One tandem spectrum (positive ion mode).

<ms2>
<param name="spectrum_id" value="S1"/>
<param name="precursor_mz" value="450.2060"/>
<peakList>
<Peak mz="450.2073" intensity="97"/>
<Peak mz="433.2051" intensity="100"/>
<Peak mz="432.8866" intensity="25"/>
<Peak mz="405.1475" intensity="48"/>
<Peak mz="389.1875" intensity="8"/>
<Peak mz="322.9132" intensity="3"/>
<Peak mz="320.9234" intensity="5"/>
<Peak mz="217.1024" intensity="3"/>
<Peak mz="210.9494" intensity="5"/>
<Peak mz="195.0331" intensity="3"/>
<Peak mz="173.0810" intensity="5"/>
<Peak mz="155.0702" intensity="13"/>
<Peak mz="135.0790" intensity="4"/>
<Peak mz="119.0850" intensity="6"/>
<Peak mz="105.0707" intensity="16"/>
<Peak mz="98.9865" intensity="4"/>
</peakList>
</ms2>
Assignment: Precursor loses C2H7N to 405.1475. Low-mass fragments fit 105.0707 C8H9+. No confident formula. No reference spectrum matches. tR 0.9 min.

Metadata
Sample origin: Homo sapiens
Run type: standard
Method: positive mode
Material: lipid standards
Title: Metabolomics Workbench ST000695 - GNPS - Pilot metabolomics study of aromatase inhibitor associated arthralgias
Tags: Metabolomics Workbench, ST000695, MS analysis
